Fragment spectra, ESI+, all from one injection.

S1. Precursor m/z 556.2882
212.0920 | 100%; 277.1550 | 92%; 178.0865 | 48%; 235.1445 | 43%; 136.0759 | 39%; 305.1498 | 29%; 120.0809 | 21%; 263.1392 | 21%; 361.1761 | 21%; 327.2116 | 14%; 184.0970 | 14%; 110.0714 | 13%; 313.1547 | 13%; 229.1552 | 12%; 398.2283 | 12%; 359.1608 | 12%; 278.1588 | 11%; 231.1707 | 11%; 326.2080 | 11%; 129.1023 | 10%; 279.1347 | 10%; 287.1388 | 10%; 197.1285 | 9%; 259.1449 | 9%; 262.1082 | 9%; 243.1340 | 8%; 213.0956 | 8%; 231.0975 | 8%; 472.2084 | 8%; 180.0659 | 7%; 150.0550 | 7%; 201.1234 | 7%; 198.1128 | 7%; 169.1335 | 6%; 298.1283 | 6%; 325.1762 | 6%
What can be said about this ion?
Low-mass fragments fit 169.1335 C9H17N2O+, 136.0759 C8H10NO+, 110.0714 C5H8N3+. Possible markers: 136.0759 (tyrosine immonium). Formula: undetermined. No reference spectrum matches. Retention 3.1 min.

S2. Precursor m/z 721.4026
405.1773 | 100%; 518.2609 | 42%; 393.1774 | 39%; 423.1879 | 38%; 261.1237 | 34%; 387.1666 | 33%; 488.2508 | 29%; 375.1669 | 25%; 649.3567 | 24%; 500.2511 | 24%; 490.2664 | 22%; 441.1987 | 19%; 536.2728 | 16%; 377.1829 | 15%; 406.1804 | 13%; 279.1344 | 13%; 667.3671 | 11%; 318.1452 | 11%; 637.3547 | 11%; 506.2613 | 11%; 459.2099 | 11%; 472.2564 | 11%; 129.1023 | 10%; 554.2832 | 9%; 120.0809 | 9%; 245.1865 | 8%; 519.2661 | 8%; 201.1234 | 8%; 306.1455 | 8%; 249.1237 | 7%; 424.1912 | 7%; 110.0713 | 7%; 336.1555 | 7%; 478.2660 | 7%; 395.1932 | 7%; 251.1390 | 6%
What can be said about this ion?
Low-mass fragments fit 110.0713 C5H8N3+. Formula: undetermined. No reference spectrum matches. Retention 2.9 min.

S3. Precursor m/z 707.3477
365.1688 | 100% <C16H26N2NaO6+>; 251.1369 | 41% <C11H20N2NaO3+>; 366.1721 | 11%
Annotation?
Tentative composition C32H52N4NaO12+. Retention 3.1 min.

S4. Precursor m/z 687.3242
263.1395 | 100% <C14H19N2O3+>; 343.1659 | 54% <C19H23N2O4+>; 313.1551 | 50% <C18H21N2O3+>; 341.1502 | 39% <C19H21N2O4+>; 361.1764 | 32% <C19H25N2O5+>; 371.1607 | 30% <C20H23N2O5+>; 379.1870 | 20% <C19H27N2O6+>; 216.1234 | 17% <C10H18NO4+>; 315.1707 | 16% <C18H23N2O3+>; 389.1714 | 9% <C20H25N2O6+>; 353.1501 | 9% <C20H21N2O4+>; 264.1430 | 8%; 234.1340 | 7% <C10H20NO5+>; 325.1552 | 7% <C19H21N2O3+>; 344.1691 | 7%; 212.0920 | 6% <C10H14NO4+>; 280.1181 | 6% <C14H18NO5+>; 180.1020 | 5% <C10H14NO2+>; 342.1532 | 4%; 225.1238 | 4% <C11H17N2O3+>; 314.1583 | 4%; 333.1809 | 4%; 372.1642 | 4%; 633.2924 | 4%; 351.1917 | 4%; 182.1178 | 4%; 325.1761 | 3%; 397.1976 | 3%; 129.1024 | 3%; 362.1799 | 3%; 262.1075 | 3%
What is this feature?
C34H47N4O11+; most likely C34H46N4O11 as [M+H]+. No structure assigned. Retention 3.1 min.

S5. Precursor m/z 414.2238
325.1761 | 100% <C16H25N2O5+>; 229.1550 | 21% <C11H21N2O3+>; 212.0919 | 12% <C10H14NO4+>; 326.1795 | 10%; 186.0764 | 8% <C8H12NO4+>; 116.0708 | 7% <C5H10NO2+>; 142.0864 | 7% <C7H12NO2+>; 283.1291 | 6% <C13H19N2O5+>; 140.0707 | 6% <C7H10NO2+>; 263.1391 | 6% <C14H19N2O3+>; 254.1024 | 5% <C12H16NO5+>; 110.0714 | 4% <C5H8N3+>; 166.0865 | 4%; 238.1077 | 4%; 255.1705 | 3%; 184.0969 | 3%; 120.0810 | 3%
Annotation?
C19H32N3O7+; most likely C19H31N3O7 as [M+H]+. No structure assigned. Retention 2.9 min.

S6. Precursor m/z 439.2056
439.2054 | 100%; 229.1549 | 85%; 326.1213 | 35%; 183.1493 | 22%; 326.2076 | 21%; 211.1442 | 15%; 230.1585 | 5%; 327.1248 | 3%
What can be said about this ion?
Candidate ion formulas, none certain: C25H31N2O3S+ 0.81. If right, neutral C25H30N2O3S, [M+H]+. Assuming C25H31N2O3S+: assigned ions: 326.1213 C19H20NO2S+, 229.1549 C11H21N2O3+, 211.1442 C11H19N2O2+, 183.1493 C10H19N2O+. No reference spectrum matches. Retention 3.0 min.

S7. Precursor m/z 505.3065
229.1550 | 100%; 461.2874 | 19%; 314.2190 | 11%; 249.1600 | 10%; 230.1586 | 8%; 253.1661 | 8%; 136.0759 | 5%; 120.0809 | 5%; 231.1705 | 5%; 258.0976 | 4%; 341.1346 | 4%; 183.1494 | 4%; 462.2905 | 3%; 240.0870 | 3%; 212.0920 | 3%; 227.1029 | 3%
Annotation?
Low-mass fragments fit 136.0759 C8H10NO+. Formula: undetermined. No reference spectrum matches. Retention 3.1 min.

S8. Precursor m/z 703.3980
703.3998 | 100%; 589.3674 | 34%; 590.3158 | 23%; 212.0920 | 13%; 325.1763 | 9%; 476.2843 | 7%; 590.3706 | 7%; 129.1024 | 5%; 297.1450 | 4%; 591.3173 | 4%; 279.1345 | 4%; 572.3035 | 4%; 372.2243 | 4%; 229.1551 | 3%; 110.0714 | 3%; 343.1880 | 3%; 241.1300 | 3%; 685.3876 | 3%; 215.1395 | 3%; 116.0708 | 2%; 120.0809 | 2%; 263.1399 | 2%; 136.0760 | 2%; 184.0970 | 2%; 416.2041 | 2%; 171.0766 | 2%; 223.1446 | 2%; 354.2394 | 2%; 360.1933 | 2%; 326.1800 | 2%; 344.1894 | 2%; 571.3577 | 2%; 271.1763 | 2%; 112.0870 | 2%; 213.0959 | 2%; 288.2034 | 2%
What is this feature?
Low-mass fragments fit 171.0766 C7H11N2O3+, 136.0760 C8H10NO+, 116.0708 C5H10NO2+, 110.0714 C5H8N3+. Formula: undetermined. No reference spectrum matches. Retention 3.0 min.

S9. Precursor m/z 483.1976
189.0759 | 100% <C8H13O5+>; 210.0764 | 40% <C10H12NO4+>; 120.0809 | 34%; 290.1389 | 34% <C16H20NO4+>; 256.0818 | 33% <C11H14NO6+>; 256.1546 | 25% <C13H22NO4+>; 244.0970 | 24% <C14H14NO3+>; 309.1446 | 24% <C15H21N2O5+>; 110.0714 | 24%; 156.0770 | 22%; 166.0864 | 17% <C9H12NO2+>; 216.1020 | 16% <C13H14NO2+>; 229.1550 | 15% <C11H21N2O3+>; 129.1023 | 12%; 182.1178 | 11% <C10H16NO2+>; 136.0759 | 9% <C8H10NO+>; 148.0605 | 9% <C5H10NO4+>; 308.1488 | 8% <C16H22NO5+>; 228.0871 | 8% <C10H14NO5+>; 130.0500 | 8% <C5H8NO3+>; 345.1451 | 8% <C18H21N2O5+>; 115.0392 | 7% <C5H7O3+>; 116.0707 | 7% <C5H10NO2+>; 269.1617 | 6%; 198.0765 | 6% <C9H12NO4+>; 209.1074 | 6% <C14H13N2+>; 353.1351 | 6% <C16H21N2O7+>; 214.1078 | 6% <C10H16NO4+>; 452.2125 | 5%; 293.1246 | 5%; 182.0815 | 5% <C9H12NO3+>; 327.1341 | 5%; 216.0769 | 5%; 190.0792 | 5%; 307.1291 | 5% <C15H19N2O5+>; 324.1082 | 5% <C15H18NO7+>
What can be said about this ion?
Tentative composition C22H31N2O10+. This ion alone may not settle the call. Retention 3.0 min.

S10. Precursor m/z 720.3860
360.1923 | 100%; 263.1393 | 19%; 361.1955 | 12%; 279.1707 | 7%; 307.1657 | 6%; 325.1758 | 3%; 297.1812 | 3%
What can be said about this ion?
Candidate ion formulas, none certain: C40H54N3O9+ 0.10. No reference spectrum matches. Retention 3.1 min.

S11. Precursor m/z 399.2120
212.0919 | 100% <C10H14NO4+>; 325.1761 | 88% <C16H25N2O5+>; 399.2131 | 60% <C19H31N2O7+ (precursor)>; 229.1549 | 52% <C11H21N2O3+>; 240.1233 | 47% <C12H18NO4+>; 171.0653 | 39% <C8H11O4+>; 336.1443 | 38% <C17H22NO6+>; 184.0969 | 23% <C9H14NO3+>; 353.1710 | 22% <C17H25N2O6+>; 268.1182 | 20% <C13H18NO5+>; 116.0708 | 19% <C5H10NO2+>; 120.0809 | 18%; 244.0969 | 18%; 143.0703 | 17% <C7H11O3+>; 216.1022 | 17% <C13H14NO2+>; 262.1073 | 15%; 238.1077 | 14% <C12H16NO4+>; 256.1180 | 14% <C12H18NO5+>; 189.0759 | 14% <C8H13O5+>; 284.1129 | 12% <C13H18NO6+>; 269.1135 | 12% <C12H17N2O5+>; 310.2125 | 11%; 283.1292 | 11% <C13H19N2O5+>; 285.1445 | 11% <C13H21N2O5+>; 222.0447 | 9%; 132.1019 | 9% <C6H14NO2+>; 129.1022 | 9%; 166.0862 | 9% <C9H12NO2+>; 286.1290 | 8% <C13H20NO6+>; 180.1018 | 8% <C10H14NO2+>; 110.0714 | 7%; 336.0762 | 7%; 296.1495 | 6% <C15H22NO5+>; 183.1491 | 6% <C10H19N2O+>; 138.0912 | 6% <C8H12NO+>; 241.1550 | 6% <C12H21N2O3+>
Annotation?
Tentative composition C19H31N2O7+. Retention 3.0 min.

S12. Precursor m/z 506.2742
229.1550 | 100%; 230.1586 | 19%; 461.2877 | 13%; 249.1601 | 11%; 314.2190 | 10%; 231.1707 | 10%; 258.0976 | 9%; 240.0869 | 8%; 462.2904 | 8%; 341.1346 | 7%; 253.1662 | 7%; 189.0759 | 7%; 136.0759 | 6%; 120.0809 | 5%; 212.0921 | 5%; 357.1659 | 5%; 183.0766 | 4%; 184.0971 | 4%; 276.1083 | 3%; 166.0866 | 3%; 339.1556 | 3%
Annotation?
Low-mass fragments fit 136.0759 C8H10NO+. Formula: undetermined. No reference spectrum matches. Retention 3.1 min.

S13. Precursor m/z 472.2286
325.1761 | 100% <C16H25N2O5+>; 295.1292 | 38% <C14H19N2O5+>; 229.1550 | 38% <C11H21N2O3+>; 212.0919 | 29% <C10H14NO4+>; 244.0818 | 18% <C10H14NO6+>; 242.0661 | 13% <C10H12NO6+>; 326.1794 | 12%; 226.0713 | 11% <C10H12NO5+>; 129.1023 | 10%; 263.1394 | 9% <C14H19N2O3+>; 284.1133 | 9% <C13H18NO6+>; 228.1235 | 8% <C11H18NO4+>; 198.0762 | 8% <C9H12NO4+>; 180.0657 | 7% <C9H10NO3+>; 225.1236 | 7% <C11H17N2O3+>; 158.0968 | 7% <C11H12N+>; 116.0707 | 7% <C5H10NO2+>; 110.0714 | 7% <C5H8N3+>; 152.0708 | 7% <C8H10NO2+>; 243.1342 | 6% <C11H19N2O4+>; 184.0971 | 6% <C9H14NO3+>; 298.1917 | 6% <C18H24N3O+>; 313.1397 | 5% <C14H21N2O6+>; 185.1075 | 5% <C12H13N2+>; 296.1325 | 4%; 166.0864 | 4% <C9H12NO2+>; 120.0809 | 4%; 249.1234 | 4%; 245.1133 | 3%; 214.1078 | 3%; 238.1080 | 3%; 323.1245 | 3%
Best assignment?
C21H34N3O9+; most likely C21H33N3O9 as [M+H]+. No structure assigned. Retention 3.0 min.

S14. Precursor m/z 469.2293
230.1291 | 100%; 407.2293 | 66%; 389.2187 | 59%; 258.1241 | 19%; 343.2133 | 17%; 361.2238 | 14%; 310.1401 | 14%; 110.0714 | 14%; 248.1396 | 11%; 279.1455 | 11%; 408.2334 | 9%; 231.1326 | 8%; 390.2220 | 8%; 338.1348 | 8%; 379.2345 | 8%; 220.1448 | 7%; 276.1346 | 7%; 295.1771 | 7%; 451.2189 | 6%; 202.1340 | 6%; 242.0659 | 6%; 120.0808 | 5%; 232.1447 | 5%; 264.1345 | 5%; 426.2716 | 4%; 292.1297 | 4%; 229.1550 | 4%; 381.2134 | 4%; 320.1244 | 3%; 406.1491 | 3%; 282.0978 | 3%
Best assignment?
Low-mass fragments fit 110.0714 C5H8N3+. Candidate ion formulas, none certain: C21H33N4O8+ 0.30. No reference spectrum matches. Retention 3.1 min.

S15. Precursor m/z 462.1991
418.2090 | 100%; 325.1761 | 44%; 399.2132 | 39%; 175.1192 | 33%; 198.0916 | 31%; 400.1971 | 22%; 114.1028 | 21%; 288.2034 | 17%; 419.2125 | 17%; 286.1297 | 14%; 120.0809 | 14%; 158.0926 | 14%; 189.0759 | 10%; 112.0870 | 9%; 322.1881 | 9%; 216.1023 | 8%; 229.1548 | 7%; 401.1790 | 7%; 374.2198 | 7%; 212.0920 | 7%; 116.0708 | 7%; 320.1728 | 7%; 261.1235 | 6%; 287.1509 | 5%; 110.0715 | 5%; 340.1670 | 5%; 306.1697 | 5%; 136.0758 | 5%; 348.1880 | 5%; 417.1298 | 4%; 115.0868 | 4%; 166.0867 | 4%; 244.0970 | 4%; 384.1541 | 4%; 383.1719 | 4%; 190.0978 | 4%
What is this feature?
Neutral losses: CO2 to 418.2090. Low-mass fragments fit 158.0926 C6H12N3O2+, 116.0708 C5H10NO2+, 114.1028 C5H12N3+, 112.0870 C5H10N3+, 110.0715 C5H8N3+. Formula: undetermined. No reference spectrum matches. Retention 3.0 min.

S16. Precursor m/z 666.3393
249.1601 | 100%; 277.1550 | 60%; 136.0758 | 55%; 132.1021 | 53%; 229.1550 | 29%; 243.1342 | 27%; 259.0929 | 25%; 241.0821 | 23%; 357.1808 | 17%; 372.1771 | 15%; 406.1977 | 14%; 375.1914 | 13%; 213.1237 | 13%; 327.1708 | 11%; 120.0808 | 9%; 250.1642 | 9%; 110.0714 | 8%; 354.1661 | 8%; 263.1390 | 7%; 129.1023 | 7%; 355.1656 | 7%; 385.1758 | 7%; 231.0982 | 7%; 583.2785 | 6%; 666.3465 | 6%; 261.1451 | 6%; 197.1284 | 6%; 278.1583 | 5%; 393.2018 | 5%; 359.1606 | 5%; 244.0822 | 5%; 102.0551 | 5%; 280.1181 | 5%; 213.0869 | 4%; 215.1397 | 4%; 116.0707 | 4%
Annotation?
Low-mass fragments fit 136.0758 C8H10NO+, 132.1021 C6H14NO2+, 110.0714 C5H8N3+. Possible markers: 136.0758 (tyrosine immonium). Candidate ion formulas, none certain: C36H48N3O9+ 0.14. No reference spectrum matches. Retention 3.0 min.

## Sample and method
Species: Rhizobacter sp. OV335
Acquired on: Q Exactive
Preparation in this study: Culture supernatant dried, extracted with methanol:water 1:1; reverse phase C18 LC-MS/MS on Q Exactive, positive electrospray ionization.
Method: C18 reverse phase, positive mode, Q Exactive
Medium: R2A
Material: culture supernatant
Strain: Rhizobacter sp. OV335
Extract: methanol-water (1:1)
Title: Populus trees 153 microbial isolates
Tags: Populus tree, Plant-microbiome
